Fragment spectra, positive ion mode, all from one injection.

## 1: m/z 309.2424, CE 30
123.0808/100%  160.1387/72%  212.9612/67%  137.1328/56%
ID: Best ion formula, uncertain: C19H33O3+. A better scan would help confirm this. Estimated probability 0.87. The spectrum may be mixed. Eluted at 1.8 min.
Ranked candidates for C19H32O3 [M+H]+: C=C(CC1OC(C)(C)OC1(C)C1CCC(C)C1C=O)C(C)C: 12%; 3-[(E)-dodec-10-enoyl]-4,6-dimethyloxan-2-one, CC=CCCCCCCCCC(=O)C1C(=O)OC(C)CC1C: 7%; CC1C(=O)CCC(C)(C)C12CCC1(CC2)OCC(C)(C)CO1: 3%; something else: 78%

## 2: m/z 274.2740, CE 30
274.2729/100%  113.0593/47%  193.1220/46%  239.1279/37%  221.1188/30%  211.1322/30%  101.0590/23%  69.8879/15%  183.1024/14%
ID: Best ion formula, uncertain: C16H36NO2+. Some main peaks are unassigned, so the spectrum may be mixed. The spectrum may be mixed. Eluted at 1.8 min.

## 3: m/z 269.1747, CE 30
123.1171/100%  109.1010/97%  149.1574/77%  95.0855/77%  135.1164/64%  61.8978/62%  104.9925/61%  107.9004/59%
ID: Likely formula C15H24O4 ([M+H]+, ion C15H25O4+). A better scan would help confirm this. Estimated probability 0.85. The spectrum may be mixed. Eluted at 1.8 min.
Ranked candidates for C15H24O4 [M+H]+: Sterostrein S, CC1=C(CCO)C(C)(O)C2CC(C)(C)C(O)C2C1=O: 25%; Deoxydihydro-artemisinin, CC1CCC2C(C)C(O)OC3OC4(C)CCC1C32O4: 4%; CC1CCC2C(C)COC3OC4(C)CCC1C32OO4: 4%; CC(C)C1CCC2(C)CC3OOC12C=CC3(C)OO: 3%; CC1CCCC2(C)CC3OOC12C=C3C(C)(C)OO: 3%; something else: 61%

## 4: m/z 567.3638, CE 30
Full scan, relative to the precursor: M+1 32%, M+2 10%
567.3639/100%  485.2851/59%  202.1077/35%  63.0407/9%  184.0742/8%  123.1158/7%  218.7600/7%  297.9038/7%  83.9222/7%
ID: Likely formula C30H50N2O8 ([M+H]+, ion C30H51N2O8+). Estimated probability 0.71. Eluted at 1.8 min.

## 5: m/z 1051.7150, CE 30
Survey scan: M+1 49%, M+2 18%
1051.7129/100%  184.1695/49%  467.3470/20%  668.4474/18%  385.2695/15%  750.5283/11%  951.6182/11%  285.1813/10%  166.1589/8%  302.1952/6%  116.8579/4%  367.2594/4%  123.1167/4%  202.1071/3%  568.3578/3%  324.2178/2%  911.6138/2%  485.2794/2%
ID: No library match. No formula scored well. Low-mass fragments fit 166.1589 C11H20N+, 123.1167 C9H15+. Eluted at 1.8 min.

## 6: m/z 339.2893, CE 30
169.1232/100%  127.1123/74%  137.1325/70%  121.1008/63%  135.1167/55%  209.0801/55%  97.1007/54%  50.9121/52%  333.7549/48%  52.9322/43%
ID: Assigned ions: 137.1325 C10H17+, 127.1123 C8H15O+. Best ion formula, uncertain: C21H39O3+. Estimated probability 0.78. The spectrum may be mixed. Eluted at 1.8 min.
Ranked candidates for C21H38O3 [M+H]+: Glycidyl oleate, CCCCCCCCC=CCCCCCCCC(=O)OCC1CO1: 25%; something else: 75%

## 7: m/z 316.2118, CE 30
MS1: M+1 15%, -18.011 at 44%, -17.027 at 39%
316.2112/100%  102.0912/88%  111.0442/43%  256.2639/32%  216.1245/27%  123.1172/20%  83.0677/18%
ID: The ion is C16H30NO5+. A better scan would help confirm this. Estimated probability 0.93. Eluted at 1.8 min.
Ranked candidates for C16H29NO5 [M+H]+: COC(=O)CCC(=O)OCCN1C(C)(C)CC(O)CC1(C)C: 15%; something else: 85%

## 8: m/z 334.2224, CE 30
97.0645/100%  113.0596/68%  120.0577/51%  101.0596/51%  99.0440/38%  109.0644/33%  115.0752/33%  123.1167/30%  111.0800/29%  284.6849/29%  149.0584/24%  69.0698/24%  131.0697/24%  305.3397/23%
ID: Assigned ions: 113.0596 C6H9O2+, 101.0596 C5H9O2+, 99.0440 C5H7O2+, 97.0645 C6H9O+. Best ion formula, uncertain: C16H32NO6+. Estimated probability 0.73. The spectrum may be mixed. Eluted at 1.8 min.

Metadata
Sample origin: Caenorhabditis elegans
MS platform: Thermo Orbitrap ID-X Tribrid
Study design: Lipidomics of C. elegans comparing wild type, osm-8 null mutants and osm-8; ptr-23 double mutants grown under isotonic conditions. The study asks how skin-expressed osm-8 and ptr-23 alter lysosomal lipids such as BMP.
Medium: NGM plates with OP50, 51 mM NaCl
Method: positive mode lipidomics, C18
Genotype: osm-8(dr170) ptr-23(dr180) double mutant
Material: whole worms (day 1 adults)
Time: day 1 adult
Study: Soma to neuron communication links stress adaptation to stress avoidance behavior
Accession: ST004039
